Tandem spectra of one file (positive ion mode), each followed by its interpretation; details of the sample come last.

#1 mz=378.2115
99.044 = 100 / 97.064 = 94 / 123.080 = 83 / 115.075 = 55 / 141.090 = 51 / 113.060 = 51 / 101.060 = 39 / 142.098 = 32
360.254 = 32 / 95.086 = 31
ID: Ion formula probably C17H32NO8+. The call may need more than this one scan. (p = 0.63). It comes off at 554 s.
Peak assignments: 95.086: C7H11+; 97.064: C6H9O+; 99.044: C5H7O2+; 101.060: C5H9O2+; 113.060: C6H9O2+; 115.075: C6H11O2+; 123.080: C8H11O+; 141.090: C8H13O2+

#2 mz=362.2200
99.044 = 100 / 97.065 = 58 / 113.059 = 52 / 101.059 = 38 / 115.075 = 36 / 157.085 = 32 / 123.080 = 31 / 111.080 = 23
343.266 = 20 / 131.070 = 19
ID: Low-mass fragments fit 115.075 C6H11O2+, 113.059 C6H9O2+, 111.080 C7H11O+, 101.059 C5H9O2+, 97.065 C6H9O+. It comes off at 554 s.

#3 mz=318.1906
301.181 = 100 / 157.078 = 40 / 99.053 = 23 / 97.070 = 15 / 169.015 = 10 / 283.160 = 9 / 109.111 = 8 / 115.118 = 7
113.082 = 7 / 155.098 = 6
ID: Ion formula probably C15H28NO6+. This scan alone may not settle the call. Much of the strong signal is not assigned to this ion. It comes off at 556 s.

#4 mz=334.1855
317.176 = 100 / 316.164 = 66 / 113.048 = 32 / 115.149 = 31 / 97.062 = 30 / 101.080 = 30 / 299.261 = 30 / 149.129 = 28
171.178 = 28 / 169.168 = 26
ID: Low-mass fragments fit 149.129 C6H17N2O2+. It comes off at 559 s.

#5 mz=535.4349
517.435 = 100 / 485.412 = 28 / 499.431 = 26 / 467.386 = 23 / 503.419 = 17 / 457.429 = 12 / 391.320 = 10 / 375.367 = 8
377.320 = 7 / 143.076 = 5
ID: Ion formula probably C33H59O5+. This scan alone may not settle the call. Much of the strong signal is not assigned to this ion. It comes off at 561 s.

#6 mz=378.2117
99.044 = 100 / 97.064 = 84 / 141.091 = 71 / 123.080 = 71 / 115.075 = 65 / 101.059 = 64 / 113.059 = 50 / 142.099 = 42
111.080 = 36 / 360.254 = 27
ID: Ion formula probably C17H32NO8+. The call may need more than this one scan. (p = 0.55). It comes off at 564 s.
Peak assignments: 97.064: C6H9O+; 99.044: C5H7O2+; 101.059: C5H9O2+; 111.080: C7H11O+; 113.059: C6H9O2+; 115.075: C6H11O2+; 123.080: C8H11O+; 141.091: C8H13O2+

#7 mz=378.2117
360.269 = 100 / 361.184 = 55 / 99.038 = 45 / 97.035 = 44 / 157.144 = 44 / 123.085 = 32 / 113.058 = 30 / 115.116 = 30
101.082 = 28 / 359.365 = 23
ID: Low-mass fragments fit 157.144 C7H17N4+. It comes off at 565 s.

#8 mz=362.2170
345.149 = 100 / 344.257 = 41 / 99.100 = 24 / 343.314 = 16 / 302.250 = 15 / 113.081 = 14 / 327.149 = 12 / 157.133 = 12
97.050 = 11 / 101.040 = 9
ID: Ion formula probably C17H32NO7+. This scan alone may not settle the call. Much of the strong signal is not assigned to this ion. It comes off at 566 s.

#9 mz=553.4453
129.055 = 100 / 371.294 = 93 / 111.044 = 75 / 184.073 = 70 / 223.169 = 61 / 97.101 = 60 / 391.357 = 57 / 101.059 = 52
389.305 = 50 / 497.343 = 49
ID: Low-mass fragments fit 129.055 C6H9O3+, 111.044 C6H7O2+, 101.059 C5H9O2+, 97.101 C7H13+. It comes off at 569 s.

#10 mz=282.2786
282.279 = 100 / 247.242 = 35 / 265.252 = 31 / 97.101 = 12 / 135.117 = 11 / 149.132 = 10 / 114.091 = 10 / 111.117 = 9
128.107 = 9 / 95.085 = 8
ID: A weak lead: FA 18:1 amide, C18H35NO, [M+H]+. (p = 0.50). It comes off at 571 s.
Peak assignments: 95.085: C7H11+; 97.101: C7H13+; 111.117: C8H15+; 114.091: C6H12NO+; 128.107: C7H14NO+; 135.117: C10H15+; 149.132: C11H17+; 247.242: C18H31+; 265.252: C18H33O+; 282.279: C18H36NO+ precursor

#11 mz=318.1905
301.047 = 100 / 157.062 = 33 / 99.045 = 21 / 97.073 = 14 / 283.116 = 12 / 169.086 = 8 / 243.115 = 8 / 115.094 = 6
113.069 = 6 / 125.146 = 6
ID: Composition C15H28NO6+; not identified further. This scan alone may not settle the call. Much of the strong signal is not assigned to this ion. It comes off at 573 s.

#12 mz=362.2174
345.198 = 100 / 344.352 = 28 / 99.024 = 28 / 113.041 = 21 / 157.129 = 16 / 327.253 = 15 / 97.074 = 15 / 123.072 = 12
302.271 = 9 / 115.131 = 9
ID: Composition C17H32NO7+; not identified further. This scan alone may not settle the call. Much of the strong signal is not assigned to this ion. It comes off at 575 s.

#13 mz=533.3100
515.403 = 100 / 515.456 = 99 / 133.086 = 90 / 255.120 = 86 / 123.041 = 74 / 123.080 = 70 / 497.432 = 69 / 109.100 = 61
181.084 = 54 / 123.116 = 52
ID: Ion formula probably C30H45O8+. It comes off at 576 s.

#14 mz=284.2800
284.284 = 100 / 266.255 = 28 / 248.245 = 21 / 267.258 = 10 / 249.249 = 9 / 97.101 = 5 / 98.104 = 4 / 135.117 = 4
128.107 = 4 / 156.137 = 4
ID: Unknown. It comes off at 581 s.

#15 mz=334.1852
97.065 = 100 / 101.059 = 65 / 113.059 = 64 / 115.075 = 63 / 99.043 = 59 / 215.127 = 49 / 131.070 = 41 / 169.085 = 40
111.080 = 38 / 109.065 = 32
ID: Likely formula C15H24O7 ([M+NH4]+, ion C15H28NO7+). This scan alone may not settle the call. (p = 0.75). It comes off at 582 s.
Peak assignments: 97.065: C6H9O+; 99.043: C5H7O2+; 101.059: C5H9O2+; 109.065: C7H9O+; 111.080: C7H11O+; 113.059: C6H9O2+; 115.075: C6H11O2+; 131.070: C6H11O3+; 169.085: C9H13O3+; 215.127: C11H19O4+

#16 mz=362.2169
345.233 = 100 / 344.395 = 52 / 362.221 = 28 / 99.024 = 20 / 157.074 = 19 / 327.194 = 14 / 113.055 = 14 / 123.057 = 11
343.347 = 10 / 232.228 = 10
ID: Composition C17H32NO7+; not identified further. This scan alone may not settle the call. Much of the strong signal is not assigned to this ion. It comes off at 585 s.

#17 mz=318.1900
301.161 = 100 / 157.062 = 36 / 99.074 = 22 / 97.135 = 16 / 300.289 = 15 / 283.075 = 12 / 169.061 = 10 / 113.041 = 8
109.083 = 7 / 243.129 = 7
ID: Ion formula probably C15H28NO6+. This scan alone may not settle the call. Much of the strong signal is not assigned to this ion. It comes off at 586 s.

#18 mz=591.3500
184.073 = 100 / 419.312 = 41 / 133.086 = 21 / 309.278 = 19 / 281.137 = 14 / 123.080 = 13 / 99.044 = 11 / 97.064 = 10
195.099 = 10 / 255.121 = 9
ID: Low-mass fragments fit 133.086 C6H13O3+, 99.044 C5H7O2+, 97.064 C6H9O+. Commonly read as 133.086 (polyethylene glycol unit), though other structures fit. It comes off at 591 s.

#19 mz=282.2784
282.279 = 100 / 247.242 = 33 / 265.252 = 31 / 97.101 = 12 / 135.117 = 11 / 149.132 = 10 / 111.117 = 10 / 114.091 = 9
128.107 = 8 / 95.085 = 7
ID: A weak lead: FA 18:1 amide, C18H35NO, [M+H]+. (p = 0.53). It comes off at 593 s.
Peak assignments: 95.085: C7H11+; 97.101: C7H13+; 111.117: C8H15+; 114.091: C6H12NO+; 128.107: C7H14NO+; 135.117: C10H15+; 149.132: C11H17+; 247.242: C18H31+; 265.252: C18H33O+; 282.279: C18H36NO+ precursor

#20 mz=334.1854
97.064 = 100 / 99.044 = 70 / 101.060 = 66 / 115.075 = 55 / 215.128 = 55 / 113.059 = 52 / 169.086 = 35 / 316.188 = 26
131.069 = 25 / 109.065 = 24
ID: Likely formula C15H24O7 ([M+NH4]+, ion C15H28NO7+). This scan alone may not settle the call. (p = 0.71). It comes off at 595 s.
Peak assignments: 97.064: C6H9O+; 99.044: C5H7O2+; 101.060: C5H9O2+; 109.065: C7H9O+; 113.059: C6H9O2+; 115.075: C6H11O2+; 131.069: C6H11O3+; 169.086: C9H13O3+; 215.128: C11H19O4+

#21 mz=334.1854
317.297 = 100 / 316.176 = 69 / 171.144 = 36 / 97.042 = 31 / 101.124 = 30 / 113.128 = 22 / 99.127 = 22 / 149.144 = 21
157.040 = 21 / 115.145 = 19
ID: Composition C15H28NO7+; not identified further. This scan alone may not settle the call. Much of the strong signal is not assigned to this ion. It comes off at 595 s.

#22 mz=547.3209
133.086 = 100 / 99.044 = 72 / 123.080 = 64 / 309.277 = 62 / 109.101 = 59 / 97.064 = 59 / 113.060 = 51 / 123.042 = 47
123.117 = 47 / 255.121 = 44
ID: Low-mass fragments fit 133.086 C6H13O3+, 123.117 C9H15+, 123.080 C8H11O+, 113.060 C6H9O2+, 109.101 C8H13+, 99.044 C5H7O2+, 97.064 C6H9O+. Commonly read as 133.086 (polyethylene glycol unit), though other structures fit. It comes off at 602 s.

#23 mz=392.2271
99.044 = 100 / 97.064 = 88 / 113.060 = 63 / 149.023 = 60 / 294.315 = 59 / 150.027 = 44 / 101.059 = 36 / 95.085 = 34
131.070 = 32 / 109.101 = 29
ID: Candidate ion formulas, none certain: C18H34NO8+ (69% of fragment height). The first would be C18H30O8 as [M+NH4]+. Under C18H34NO8+: assigned ions: 149.023 C8H5O3+, 131.070 C6H11O3+, 113.060 C6H9O2+, 109.101 C8H13+, 101.059 C5H9O2+, 99.044 C5H7O2+, 97.064 C6H9O+, 95.085 C7H11+. It comes off at 603 s.

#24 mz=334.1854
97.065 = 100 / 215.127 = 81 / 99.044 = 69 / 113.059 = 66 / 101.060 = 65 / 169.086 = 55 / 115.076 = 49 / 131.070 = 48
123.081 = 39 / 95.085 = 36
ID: Likely formula C15H24O7 ([M+NH4]+, ion C15H28NO7+). This scan alone may not settle the call. (p = 0.75). It comes off at 608 s.
Peak assignments: 95.085: C7H11+; 97.065: C6H9O+; 99.044: C5H7O2+; 101.060: C5H9O2+; 113.059: C6H9O2+; 115.076: C6H11O2+; 123.081: C8H11O+; 131.070: C6H11O3+; 169.086: C9H13O3+; 215.127: C11H19O4+

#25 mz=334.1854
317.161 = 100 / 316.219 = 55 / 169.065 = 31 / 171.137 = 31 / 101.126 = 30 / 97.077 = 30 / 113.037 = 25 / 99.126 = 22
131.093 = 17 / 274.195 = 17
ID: Composition C15H28NO7+; not identified further. This scan alone may not settle the call. Much of the strong signal is not assigned to this ion. It comes off at 608 s.

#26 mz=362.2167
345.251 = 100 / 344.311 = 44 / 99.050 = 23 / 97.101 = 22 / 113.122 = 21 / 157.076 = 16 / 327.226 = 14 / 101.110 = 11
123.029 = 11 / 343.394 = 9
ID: Composition C17H32NO7+; not identified further. This scan alone may not settle the call. Much of the strong signal is not assigned to this ion. It comes off at 609 s.

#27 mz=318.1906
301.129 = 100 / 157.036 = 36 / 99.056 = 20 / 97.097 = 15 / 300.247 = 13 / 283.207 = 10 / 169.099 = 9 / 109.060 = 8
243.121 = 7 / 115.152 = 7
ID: Composition C15H28NO6+; not identified further. This scan alone may not settle the call. Much of the strong signal is not assigned to this ion. It comes off at 611 s.

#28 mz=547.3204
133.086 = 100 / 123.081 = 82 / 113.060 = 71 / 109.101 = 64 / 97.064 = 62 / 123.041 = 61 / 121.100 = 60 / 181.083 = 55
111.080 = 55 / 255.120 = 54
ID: Low-mass fragments fit 133.086 C6H13O3+, 123.081 C8H11O+, 113.060 C6H9O2+, 111.080 C7H11O+, 109.101 C8H13+. Commonly read as 133.086 (polyethylene glycol unit), though other structures fit. It comes off at 613 s.

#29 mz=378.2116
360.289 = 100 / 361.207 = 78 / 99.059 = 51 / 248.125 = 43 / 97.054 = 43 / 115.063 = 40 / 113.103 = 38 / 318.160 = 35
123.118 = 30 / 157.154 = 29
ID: Not annotated. It comes off at 616 s.

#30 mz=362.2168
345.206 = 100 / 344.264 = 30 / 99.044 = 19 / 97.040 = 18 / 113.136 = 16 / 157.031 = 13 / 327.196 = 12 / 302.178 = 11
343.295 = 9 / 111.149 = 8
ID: Composition C17H32NO7+; not identified further. This scan alone may not settle the call. Much of the strong signal is not assigned to this ion. It comes off at 617 s.

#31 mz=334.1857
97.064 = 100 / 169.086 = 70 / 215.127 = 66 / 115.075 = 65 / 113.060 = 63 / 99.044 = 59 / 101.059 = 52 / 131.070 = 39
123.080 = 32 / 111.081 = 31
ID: Likely formula C15H24O7 ([M+NH4]+, ion C15H28NO7+). This scan alone may not settle the call. (p = 0.74). It comes off at 617 s.
Peak assignments: 97.064: C6H9O+; 99.044: C5H7O2+; 101.059: C5H9O2+; 111.081: C7H11O+; 113.060: C6H9O2+; 115.075: C6H11O2+; 123.080: C8H11O+; 131.070: C6H11O3+; 169.086: C9H13O3+; 215.127: C11H19O4+

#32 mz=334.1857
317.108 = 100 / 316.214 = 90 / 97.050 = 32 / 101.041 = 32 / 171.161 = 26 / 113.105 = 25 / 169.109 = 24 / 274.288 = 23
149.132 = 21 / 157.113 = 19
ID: Ion formula probably C15H28NO7+. This scan alone may not settle the call. Much of the strong signal is not assigned to this ion. It comes off at 617 s.

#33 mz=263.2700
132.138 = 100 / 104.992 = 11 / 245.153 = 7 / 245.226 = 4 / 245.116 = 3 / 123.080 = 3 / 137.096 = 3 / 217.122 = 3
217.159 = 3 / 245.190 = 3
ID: Ion formula probably C14H35N2O2+. (p = 0.74). It comes off at 618 s.
Peak assignments: 132.138: C7H18NO+

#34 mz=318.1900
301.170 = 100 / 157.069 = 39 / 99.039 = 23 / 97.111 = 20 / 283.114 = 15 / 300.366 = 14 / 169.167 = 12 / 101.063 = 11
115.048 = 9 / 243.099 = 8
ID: Ion formula probably C15H28NO6+. This scan alone may not settle the call. Much of the strong signal is not assigned to this ion. It comes off at 620 s.

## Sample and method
Species: Homo sapiens
Acquired on: LTQ Velos ETD
Run details: method: LC-MS/MS lipidomics positive mode; clinical group: reference population, no known metabolic disease; material: blood plasma
Dataset: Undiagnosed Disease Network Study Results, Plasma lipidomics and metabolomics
